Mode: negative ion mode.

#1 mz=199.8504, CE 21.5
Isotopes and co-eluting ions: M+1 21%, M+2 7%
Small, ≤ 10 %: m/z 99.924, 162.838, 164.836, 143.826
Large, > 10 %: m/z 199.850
Likely inorganic or metal-containing ion. This scan alone may not settle the call. Retention time: 24 s.

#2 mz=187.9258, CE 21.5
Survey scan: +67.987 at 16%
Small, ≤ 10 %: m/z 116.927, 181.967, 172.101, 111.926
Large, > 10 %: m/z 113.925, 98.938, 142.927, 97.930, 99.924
Likely inorganic or metal-containing ion. Retention time: 28 s.

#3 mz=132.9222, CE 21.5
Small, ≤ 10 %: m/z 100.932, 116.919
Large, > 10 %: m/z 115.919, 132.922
Likely inorganic or metal-containing ion. Retention time: 33 s.

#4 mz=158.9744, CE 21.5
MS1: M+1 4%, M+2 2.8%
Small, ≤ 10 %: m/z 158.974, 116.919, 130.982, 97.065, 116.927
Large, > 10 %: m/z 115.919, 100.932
Likely inorganic or metal-containing ion. Retention time: 33 s.

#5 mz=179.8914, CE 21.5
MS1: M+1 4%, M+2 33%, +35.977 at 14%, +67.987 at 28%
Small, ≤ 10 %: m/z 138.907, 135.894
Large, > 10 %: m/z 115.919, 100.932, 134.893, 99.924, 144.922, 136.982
Likely inorganic or metal-containing ion. Retention time: 29 s.

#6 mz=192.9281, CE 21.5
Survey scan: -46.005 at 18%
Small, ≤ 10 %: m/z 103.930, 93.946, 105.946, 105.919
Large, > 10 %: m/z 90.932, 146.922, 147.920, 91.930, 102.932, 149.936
Likely inorganic or metal-containing ion. Retention time: 34 s.

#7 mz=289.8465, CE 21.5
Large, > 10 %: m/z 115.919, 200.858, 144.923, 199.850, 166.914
Likely inorganic or metal-containing ion. Retention time: 30 s.

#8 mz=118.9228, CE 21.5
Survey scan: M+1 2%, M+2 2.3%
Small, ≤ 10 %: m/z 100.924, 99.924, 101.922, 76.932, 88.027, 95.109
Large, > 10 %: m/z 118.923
Likely inorganic or metal-containing ion. Retention time: 25 s.

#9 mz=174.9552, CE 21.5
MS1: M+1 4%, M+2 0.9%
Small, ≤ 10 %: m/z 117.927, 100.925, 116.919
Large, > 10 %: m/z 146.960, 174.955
Likely inorganic or metal-containing ion. Retention time: 23 s.

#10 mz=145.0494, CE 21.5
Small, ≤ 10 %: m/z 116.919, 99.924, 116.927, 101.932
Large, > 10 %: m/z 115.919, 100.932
Likely inorganic or metal-containing ion. The spectrum may be mixed. Retention time: 26 s.

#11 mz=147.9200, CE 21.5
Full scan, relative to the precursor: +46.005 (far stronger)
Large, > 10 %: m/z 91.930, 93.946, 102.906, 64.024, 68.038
Likely inorganic or metal-containing ion. Retention time: 28 s.

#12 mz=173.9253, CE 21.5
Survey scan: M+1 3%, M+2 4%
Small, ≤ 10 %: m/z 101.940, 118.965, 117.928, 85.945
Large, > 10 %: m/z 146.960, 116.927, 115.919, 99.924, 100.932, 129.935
Likely inorganic or metal-containing ion. Retention time: 24 s.

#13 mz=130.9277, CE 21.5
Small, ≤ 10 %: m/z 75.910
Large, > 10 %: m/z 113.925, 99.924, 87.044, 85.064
Likely inorganic or metal-containing ion. Retention time: 27 s.

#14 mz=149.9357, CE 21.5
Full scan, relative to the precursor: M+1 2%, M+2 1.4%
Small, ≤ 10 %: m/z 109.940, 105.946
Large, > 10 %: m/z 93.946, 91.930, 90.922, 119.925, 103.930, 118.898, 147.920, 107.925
Likely inorganic or metal-containing ion. Retention time: 24 s.

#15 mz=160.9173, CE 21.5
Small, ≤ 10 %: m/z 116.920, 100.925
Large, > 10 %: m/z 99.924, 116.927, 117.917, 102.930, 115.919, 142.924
Likely inorganic or metal-containing ion. The spectrum may be mixed. Retention time: 27 s.

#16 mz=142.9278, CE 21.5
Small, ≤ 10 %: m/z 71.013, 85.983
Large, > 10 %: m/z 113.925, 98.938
Likely inorganic or metal-containing ion. Retention time: 23 s.

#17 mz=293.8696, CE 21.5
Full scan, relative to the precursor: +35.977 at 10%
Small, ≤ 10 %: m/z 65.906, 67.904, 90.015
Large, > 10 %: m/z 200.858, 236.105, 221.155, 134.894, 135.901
Likely inorganic or metal-containing ion. Retention time: 28 s.

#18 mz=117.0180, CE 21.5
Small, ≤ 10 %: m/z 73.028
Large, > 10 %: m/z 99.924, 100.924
Likely inorganic or metal-containing ion. The spectrum may be mixed. Retention time: 33 s.

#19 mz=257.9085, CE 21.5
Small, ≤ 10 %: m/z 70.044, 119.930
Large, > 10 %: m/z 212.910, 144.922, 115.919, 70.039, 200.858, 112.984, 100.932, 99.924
Likely inorganic or metal-containing ion. Retention time: 25 s.

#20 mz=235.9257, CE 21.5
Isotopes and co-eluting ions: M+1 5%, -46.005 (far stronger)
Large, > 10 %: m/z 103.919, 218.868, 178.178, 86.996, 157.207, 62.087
Likely inorganic or metal-containing ion. This scan alone may not settle the call. Retention time: 24 s.

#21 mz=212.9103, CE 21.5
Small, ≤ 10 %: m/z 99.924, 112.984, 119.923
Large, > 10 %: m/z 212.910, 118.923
Likely inorganic or metal-containing ion. Retention time: 34 s.

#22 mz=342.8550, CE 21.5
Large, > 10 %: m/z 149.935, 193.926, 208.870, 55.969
Likely inorganic or metal-containing ion. This scan alone may not settle the call. Retention time: 27 s.

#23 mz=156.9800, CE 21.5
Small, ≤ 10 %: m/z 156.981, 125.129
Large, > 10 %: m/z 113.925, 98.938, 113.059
Likely inorganic or metal-containing ion. Retention time: 29 s.

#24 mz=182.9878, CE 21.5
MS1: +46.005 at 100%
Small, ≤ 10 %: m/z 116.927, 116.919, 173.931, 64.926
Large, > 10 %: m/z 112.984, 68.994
Likely inorganic or metal-containing ion. Retention time: 29 s.

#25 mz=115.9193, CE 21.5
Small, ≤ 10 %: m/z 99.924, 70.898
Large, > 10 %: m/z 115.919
Likely inorganic or metal-containing ion. This scan alone may not settle the call. Retention time: 32 s.

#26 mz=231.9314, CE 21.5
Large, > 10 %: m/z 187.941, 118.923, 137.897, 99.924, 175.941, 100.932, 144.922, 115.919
Likely inorganic or metal-containing ion. Retention time: 24 s.

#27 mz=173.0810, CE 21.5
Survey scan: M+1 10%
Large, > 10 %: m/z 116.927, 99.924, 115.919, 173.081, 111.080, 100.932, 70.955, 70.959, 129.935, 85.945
Likely inorganic or metal-containing ion. Retention time: 29 s.

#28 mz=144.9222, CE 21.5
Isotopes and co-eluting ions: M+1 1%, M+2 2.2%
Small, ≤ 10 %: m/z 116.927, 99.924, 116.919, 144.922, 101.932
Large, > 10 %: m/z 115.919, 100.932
Likely inorganic or metal-containing ion. Retention time: 32 s.

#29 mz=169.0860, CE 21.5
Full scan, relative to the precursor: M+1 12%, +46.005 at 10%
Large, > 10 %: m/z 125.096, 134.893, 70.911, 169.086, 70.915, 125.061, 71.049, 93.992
Precursor loses CO2 to 125.096. Retention time: 28 s.

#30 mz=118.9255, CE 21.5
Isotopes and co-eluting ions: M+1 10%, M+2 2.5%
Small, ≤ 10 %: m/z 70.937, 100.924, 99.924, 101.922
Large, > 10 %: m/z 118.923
Likely inorganic or metal-containing ion. This scan alone may not settle the call. Retention time: 26 s.

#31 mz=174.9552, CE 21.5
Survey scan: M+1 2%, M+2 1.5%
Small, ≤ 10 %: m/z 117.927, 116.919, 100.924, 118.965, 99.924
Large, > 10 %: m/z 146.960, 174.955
Likely inorganic or metal-containing ion. Retention time: 34 s.

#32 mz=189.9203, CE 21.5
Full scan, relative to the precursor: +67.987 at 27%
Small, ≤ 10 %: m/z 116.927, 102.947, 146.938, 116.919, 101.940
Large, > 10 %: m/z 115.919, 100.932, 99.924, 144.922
Likely inorganic or metal-containing ion. Retention time: 33 s.

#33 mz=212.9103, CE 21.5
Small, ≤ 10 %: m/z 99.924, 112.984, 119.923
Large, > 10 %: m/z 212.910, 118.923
Likely inorganic or metal-containing ion. Retention time: 23 s.

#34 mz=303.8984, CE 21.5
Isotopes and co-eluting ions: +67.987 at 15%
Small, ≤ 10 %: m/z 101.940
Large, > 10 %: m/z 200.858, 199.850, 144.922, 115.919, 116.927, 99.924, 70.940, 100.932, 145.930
Likely inorganic or metal-containing ion. Retention time: 24 s.

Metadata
Sample origin: Solanum lycopersicum
MS platform: Thermo Q Exactive Plus Orbitrap
Run details: treatment: hypoxia (48 h waterlogging); method: C30 reversed phase, negative mode; strain: Moneymaker; material: roots; extract: isopropanol/chloroform/methanol lipid extraction; chromatography: Reversed phase; Thermo Accucore C30 (150 x 2.1mm,2.6um)
Project: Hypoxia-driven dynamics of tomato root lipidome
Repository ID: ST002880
